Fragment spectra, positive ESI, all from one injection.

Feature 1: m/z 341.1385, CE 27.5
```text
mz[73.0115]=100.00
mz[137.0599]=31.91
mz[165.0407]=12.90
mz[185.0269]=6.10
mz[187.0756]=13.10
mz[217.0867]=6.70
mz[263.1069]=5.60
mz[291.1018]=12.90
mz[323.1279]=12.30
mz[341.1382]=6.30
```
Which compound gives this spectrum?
Composition C20H21O5+; not identified further. Some main peaks are unassigned, so the spectrum may be mixed.

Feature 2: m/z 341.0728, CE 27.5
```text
mz[73.0115]=100.00 "C3H5S+"
mz[95.0134]=4.20 "C5H3O2+"
mz[104.9832]=4.00 "C3H5S2+"
mz[125.0093]=7.80 "C3H9OS2+"
mz[141.0186]=3.40
mz[165.0406]=14.90 "C6H13OS2+"
mz[177.0400]=4.00
mz[185.0269]=6.60 "C8H9O3S+"
mz[203.0378]=3.80
mz[341.0725]=11.40 "C12H21O7S2+ precursor"
```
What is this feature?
Tentative composition C12H21O7S2+.

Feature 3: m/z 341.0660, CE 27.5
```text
mz[58.0660]=38.40 "C3H8N+"
mz[74.0067]=24.40 "C2H4NS+"
mz[84.0815]=40.50 "C5H10N+"
mz[116.0711]=37.89 "C5H10NO2+"
mz[130.0501]=52.00 "C5H8NO3+"
mz[131.0450]=22.09 "C4H7N2O3+"
mz[137.0600]=30.91 "C8H9O2+"
mz[148.0249]=25.90 "C5H10NS2+"
mz[177.0331]=71.39 "C5H9N2O3S+"
mz[251.0521]=100.00 "C8H15N2O3S2+"
```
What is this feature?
Tentative composition C11H21N2O4S3+.

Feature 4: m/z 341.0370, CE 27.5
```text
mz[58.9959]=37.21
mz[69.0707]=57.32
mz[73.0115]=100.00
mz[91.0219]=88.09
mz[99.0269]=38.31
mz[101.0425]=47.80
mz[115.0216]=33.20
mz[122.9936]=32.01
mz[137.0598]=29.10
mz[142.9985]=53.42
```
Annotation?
Low-mass fragments fit 137.0598 C8H9O2+. No formula scored well. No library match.

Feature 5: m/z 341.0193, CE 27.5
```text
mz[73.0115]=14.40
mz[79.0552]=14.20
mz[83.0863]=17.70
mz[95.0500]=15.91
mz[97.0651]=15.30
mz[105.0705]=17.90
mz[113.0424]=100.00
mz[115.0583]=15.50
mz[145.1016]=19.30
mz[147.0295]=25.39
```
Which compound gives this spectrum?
Low-mass fragments fit 147.0295 C5H7O5+, 105.0705 C8H9+, 97.0651 C6H9O+. No formula scored well. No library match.

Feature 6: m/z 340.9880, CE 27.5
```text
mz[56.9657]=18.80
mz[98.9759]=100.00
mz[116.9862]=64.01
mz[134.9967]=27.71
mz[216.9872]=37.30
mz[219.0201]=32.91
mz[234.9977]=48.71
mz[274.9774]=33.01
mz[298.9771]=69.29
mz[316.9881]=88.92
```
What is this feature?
Reads as inorganic or metal-containing ion.

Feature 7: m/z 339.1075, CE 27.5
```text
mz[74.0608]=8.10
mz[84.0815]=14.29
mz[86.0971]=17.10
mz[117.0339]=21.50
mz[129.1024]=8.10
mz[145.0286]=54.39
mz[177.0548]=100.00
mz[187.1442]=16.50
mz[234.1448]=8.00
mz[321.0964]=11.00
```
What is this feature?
Losses from the precursor: H2O to 321.0964, C6H10O5 to 177.0548. Low-mass fragments fit 129.1024 C6H13N2O+. No formula scored well. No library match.

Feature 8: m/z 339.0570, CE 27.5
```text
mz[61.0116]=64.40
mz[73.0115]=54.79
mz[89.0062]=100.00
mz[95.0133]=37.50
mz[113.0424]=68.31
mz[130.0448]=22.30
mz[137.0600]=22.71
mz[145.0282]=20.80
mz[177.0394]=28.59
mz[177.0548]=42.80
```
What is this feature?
Low-mass fragments fit 137.0600 C8H9O2+, 95.0133 C5H3O2+. No formula scored well. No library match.

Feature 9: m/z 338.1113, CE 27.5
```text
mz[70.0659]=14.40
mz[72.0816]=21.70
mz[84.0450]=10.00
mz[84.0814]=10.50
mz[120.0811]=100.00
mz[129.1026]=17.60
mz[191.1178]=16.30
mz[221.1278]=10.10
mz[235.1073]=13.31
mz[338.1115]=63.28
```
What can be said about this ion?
Low-mass fragments fit 129.1026 C6H13N2O+, 120.0811 C8H10N+, 84.0814 C5H10N+, 84.0450 C4H6NO+. Ranked ion formulas (unconfirmed): C11H21N3O7P+ (60% of fragment height). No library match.

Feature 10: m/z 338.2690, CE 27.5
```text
mz[62.0609]=100.00 "C2H8NO+"
mz[67.0551]=20.00 "C5H7+"
mz[69.0707]=11.40 "C5H9+"
mz[71.0863]=17.20 "C5H11+"
mz[79.0549]=14.90 "C6H7+"
mz[81.0706]=18.40 "C6H9+"
mz[93.0706]=14.60 "C7H9+"
mz[240.1965]=16.70 "C14H26NO2+"
mz[320.2583]=78.52 "C20H34NO2+"
mz[338.2701]=17.60 "C20H36NO3+ precursor"
```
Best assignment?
Probably NAE 18:3;O, C20H35NO3, as [M+H]+.

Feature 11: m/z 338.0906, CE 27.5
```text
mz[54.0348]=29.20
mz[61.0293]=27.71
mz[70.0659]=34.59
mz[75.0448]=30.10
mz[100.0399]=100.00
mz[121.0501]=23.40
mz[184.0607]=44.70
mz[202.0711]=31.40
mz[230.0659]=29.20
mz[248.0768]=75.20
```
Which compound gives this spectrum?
Ranked ion formulas (unconfirmed): C12H20NO8S+ (63% of fragment height). Under C12H20NO8S+: fragments: 248.0768 C9H14NO7+, 230.0659 C9H12NO6+, 202.0711 C8H12NO5+, 184.0607 C8H10NO4+, 121.0501 C4H9O4+, 100.0399 C4H6NO2+, 75.0448 C3H7O2+, 70.0659 C4H8N+, 61.0293 C2H5O2+, 54.0348 C3H4N+. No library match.

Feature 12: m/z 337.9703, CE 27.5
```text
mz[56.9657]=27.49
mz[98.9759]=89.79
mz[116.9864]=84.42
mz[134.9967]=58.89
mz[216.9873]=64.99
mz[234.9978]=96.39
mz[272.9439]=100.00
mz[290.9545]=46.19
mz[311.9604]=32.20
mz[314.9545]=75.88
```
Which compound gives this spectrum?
Reads as inorganic or metal-containing ion.

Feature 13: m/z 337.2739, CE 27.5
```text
mz[55.0552]=31.69 "C4H7+"
mz[57.0344]=21.00 "C3H5O+"
mz[67.0551]=71.92 "C5H7+"
mz[69.0708]=37.30 "C5H9+"
mz[79.0550]=20.10 "C6H7+"
mz[81.0707]=73.49 "C6H9+"
mz[83.0863]=21.00 "C6H11+"
mz[95.0862]=59.52 "C7H11+"
mz[109.1017]=25.61 "C8H13+"
mz[337.2740]=100.00 "C21H37O3+ precursor"
```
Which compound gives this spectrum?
Probably MG 18:2, C21H38O4, as [M+H-H2O]+.

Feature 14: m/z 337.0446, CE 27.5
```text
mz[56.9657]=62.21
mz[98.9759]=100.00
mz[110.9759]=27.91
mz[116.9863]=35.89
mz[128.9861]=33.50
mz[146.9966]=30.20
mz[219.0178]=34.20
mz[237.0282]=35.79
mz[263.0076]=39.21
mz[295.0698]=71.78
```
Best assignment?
Probably not a sample metabolite as such: calcium adduct ion, CaC10H17O10+.

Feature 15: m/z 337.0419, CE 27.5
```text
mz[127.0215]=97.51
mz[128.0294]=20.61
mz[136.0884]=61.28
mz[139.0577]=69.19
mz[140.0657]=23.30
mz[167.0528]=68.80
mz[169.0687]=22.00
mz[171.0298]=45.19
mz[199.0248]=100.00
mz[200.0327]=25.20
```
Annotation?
No formula scored well. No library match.

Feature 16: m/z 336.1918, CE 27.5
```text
mz[55.0551]=6.40 "C4H7+"
mz[70.0660]=6.50 "C4H8N+"
mz[72.0816]=100.00 "C4H10N+"
mz[73.0114]=4.60
mz[84.0813]=5.40 "C5H10N+"
mz[86.0971]=10.40 "C5H12N+"
mz[120.0811]=38.21 "C8H10N+"
mz[143.1180]=67.82 "C7H15N2O+"
mz[166.0863]=13.70 "C9H12NO2+"
mz[171.1130]=25.61 "C8H15N2O2+"
```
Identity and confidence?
Tentatively Ala-Val-Phe, CC(N)C(=O)NC(C(=O)NC(Cc1ccccc1)C(=O)O)C(C)C or a related isomer (C17H25N3O4, [M+H]+). Class: Polypeptides.
Structure candidates for C17H25N3O4 [M+H]+, most likely first: Ala-Val-Phe, CC(N)C(=O)NC(C(=O)NC(Cc1ccccc1)C(=O)O)C(C)C: 0.25 | Val-Ala-Phe, CC(NC(=O)C(N)C(C)C)C(=O)NC(Cc1ccccc1)C(=O)O: 0.07 | none of these: 0.68

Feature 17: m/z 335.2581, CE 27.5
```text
mz[57.0344]=18.80 "C3H5O+"
mz[67.0551]=63.72 "C5H7+"
mz[79.0550]=29.71 "C6H7+"
mz[81.0706]=66.70 "C6H9+"
mz[93.0705]=39.11 "C7H9+"
mz[95.0861]=56.20 "C7H11+"
mz[107.0860]=23.71 "C8H11+"
mz[109.1016]=25.61 "C8H13+"
mz[121.1014]=20.20 "C9H13+"
mz[335.2581]=100.00 "C21H35O3+ precursor"
```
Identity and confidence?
Tentatively the lipid MG 18:3 (C21H36O4, [M+H-H2O]+).

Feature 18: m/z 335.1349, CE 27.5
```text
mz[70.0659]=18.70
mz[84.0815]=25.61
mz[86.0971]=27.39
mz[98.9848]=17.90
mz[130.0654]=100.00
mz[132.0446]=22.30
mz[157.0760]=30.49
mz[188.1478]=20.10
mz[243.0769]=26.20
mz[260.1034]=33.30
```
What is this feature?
Losses from the precursor: C2H5NO2 to 260.1034. Ranked ion formulas (unconfirmed): C15H19N4O5+ (55% of fragment height). The first would be C15H18N4O5 as [M+H]+. Under C15H19N4O5+: peaks explained: 260.1034 C13H14N3O3+, 243.0769 C13H11N2O3+, 157.0760 C10H9N2+, 132.0446 C8H6NO+, 130.0654 C9H8N+, 86.0971 C5H12N+, 84.0815 C5H10N+, 70.0659 C4H8N+. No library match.

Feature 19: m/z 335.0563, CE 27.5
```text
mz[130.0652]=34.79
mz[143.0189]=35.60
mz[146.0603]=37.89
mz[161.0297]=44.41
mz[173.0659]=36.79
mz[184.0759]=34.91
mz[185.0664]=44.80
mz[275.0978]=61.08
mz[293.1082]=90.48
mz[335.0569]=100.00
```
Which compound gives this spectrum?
Low-mass fragments fit 130.0652 C9H8N+. No formula scored well. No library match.

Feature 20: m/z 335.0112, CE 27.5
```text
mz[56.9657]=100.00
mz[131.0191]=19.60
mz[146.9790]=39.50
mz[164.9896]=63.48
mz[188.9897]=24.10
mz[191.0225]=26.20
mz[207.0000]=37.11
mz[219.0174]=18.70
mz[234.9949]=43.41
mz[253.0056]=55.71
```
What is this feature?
No formula scored well. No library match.

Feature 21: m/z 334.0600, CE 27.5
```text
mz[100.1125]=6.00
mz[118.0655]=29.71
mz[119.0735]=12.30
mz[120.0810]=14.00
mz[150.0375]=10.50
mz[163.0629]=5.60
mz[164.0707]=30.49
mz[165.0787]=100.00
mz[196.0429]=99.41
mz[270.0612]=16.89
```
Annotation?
Low-mass fragments fit 120.0810 C8H10N+, 118.0655 C8H8N+, 100.1125 C6H14N+. Ranked ion formulas (unconfirmed): C12H16NO8S+ (92% of fragment height). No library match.

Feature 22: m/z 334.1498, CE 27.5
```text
mz[70.0661]=14.40 "C4H8N+"
mz[81.0707]=21.70 "C6H9+"
mz[85.0292]=16.80 "C4H5O2+"
mz[86.0972]=19.20 "C5H12N+"
mz[109.0653]=18.90 "C7H9O+"
mz[126.0917]=49.61 "C7H12NO+"
mz[127.0757]=19.30 "C7H11O2+"
mz[154.0865]=64.99 "C8H12NO2+"
mz[155.0705]=43.70 "C8H11O3+"
mz[172.0970]=100.00 "C8H14NO3+"
```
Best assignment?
C14H24NO8+; most likely C14H23NO8 as [M+H]+. No structure assigned.

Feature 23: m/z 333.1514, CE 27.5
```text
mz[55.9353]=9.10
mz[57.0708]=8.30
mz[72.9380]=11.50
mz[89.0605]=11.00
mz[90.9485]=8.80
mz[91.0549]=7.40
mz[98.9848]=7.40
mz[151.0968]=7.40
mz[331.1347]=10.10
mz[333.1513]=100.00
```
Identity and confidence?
Low-mass fragments fit 151.0968 C6H15O4+. No formula scored well. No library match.

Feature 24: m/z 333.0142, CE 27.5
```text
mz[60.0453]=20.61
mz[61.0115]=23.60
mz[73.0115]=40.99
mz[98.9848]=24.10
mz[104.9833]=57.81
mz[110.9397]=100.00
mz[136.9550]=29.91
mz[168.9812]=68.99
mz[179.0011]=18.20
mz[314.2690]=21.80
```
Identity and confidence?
No formula scored well. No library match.

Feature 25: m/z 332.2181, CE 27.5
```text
mz[56.0504]=11.20 "C3H6N+"
mz[72.0816]=50.98 "C4H10N+"
mz[74.0608]=37.50 "C3H8NO+"
mz[86.0971]=45.19 "C5H12N+"
mz[101.0715]=21.20 "C4H9N2O+"
mz[128.1072]=17.40 "C7H14NO+"
mz[129.1025]=9.60 "C6H13N2O+"
mz[173.1287]=100.00 "C8H17N2O2+"
mz[187.1443]=11.70 "C9H19N2O2+"
mz[201.1235]=34.20 "C9H17N2O3+"
```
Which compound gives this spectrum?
C15H30N3O5+; most likely C15H29N3O5 as [M+H]+. No structure assigned.
Structure candidates for C15H29N3O5 [M+H]+, most likely first: Thr-Val-Leu, CC(C)CC(NC(=O)C(NC(=O)C(N)C(C)O)C(C)C)C(=O)O: 0.20 | Thr-Val-Ile, CCC(C)C(NC(=O)C(NC(=O)C(N)C(C)O)C(C)C)C(=O)O: 0.14 | none of these: 0.66

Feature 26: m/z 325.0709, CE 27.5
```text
mz[58.9959]=30.69 "C2H3S+"
mz[61.0115]=38.99 "C2H5S+"
mz[69.0707]=27.29 "C5H9+"
mz[73.0114]=31.40 "C3H5S+"
mz[97.0654]=16.30 "C6H9O+"
mz[101.0424]=34.30 "C5H9S+"
mz[104.9832]=84.18 "C3H5S2+"
mz[112.0342]=17.20
mz[113.0423]=100.00 "C6H9S+"
mz[129.0371]=48.80 "C6H9OS+"
```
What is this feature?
Tentative composition C11H21N2O3S3+.

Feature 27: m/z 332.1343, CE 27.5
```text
mz[69.0344]=7.60 "C4H5O+"
mz[85.0291]=7.00 "C4H5O2+"
mz[108.0812]=100.00 "C7H10N+"
mz[124.0761]=16.50 "C7H10NO+"
mz[134.0602]=11.10 "C8H8NO+"
mz[136.0758]=13.60 "C8H10NO+"
mz[152.0707]=70.61 "C8H10NO2+"
mz[170.0813]=10.60 "C8H12NO3+"
mz[314.1234]=40.89 "C14H20NO7+"
mz[332.1344]=54.79 "C14H22NO8+ precursor"
```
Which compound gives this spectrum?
Tentatively Pyridoxine + O-Hex, Cc1ncc(COC2OC(CO)C(O)C(O)C2O)c(CO)c1O or a related isomer (C14H21NO8, [M+H]+). Class: Pyridines and derivatives.
Structure candidates for C14H21NO8 [M+H]+, most likely first: Pyridoxine + O-Hex, Cc1ncc(COC2OC(CO)C(O)C(O)C2O)c(CO)c1O: 0.24 | Cc1ncc(COCC2OC(O)C(O)C(O)C2O)c(CO)c1O: 0.06 | Cc1ncc(COC2(CO)OC(CO)C(O)C2O)c(CO)c1O: 0.04 | none of these: 0.66

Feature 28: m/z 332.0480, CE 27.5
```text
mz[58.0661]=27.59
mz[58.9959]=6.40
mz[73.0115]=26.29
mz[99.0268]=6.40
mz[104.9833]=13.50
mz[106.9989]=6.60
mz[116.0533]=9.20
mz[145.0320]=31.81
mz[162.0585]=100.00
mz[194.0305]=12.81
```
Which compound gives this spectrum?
No formula scored well. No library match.

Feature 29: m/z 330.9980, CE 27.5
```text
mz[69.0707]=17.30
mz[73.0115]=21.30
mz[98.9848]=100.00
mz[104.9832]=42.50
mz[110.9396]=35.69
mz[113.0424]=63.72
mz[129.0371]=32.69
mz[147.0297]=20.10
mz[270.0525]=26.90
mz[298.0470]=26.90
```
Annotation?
No formula scored well. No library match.

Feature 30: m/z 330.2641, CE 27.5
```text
mz[57.0344]=7.20 "C3H5O+"
mz[60.0453]=17.40 "C2H6NO+"
mz[70.0659]=8.30 "C4H8N+"
mz[94.0657]=8.50 "C6H8N+"
mz[98.9847]=37.40
mz[238.2167]=22.50 "C15H28NO+"
mz[256.2274]=13.40 "C15H30NO2+"
mz[294.2436]=7.40 "C18H32NO2+"
mz[312.2533]=8.70 "C18H34NO3+"
mz[330.2640]=100.00 "C18H36NO4+ precursor"
```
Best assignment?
Composition C18H36NO4+; not identified further.

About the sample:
Source given for the study: Allium macrostemon
Acquired on: Q Exactive
Study: Reference metabolome of Allium macrostemon, several tissues, redundant spectra removed
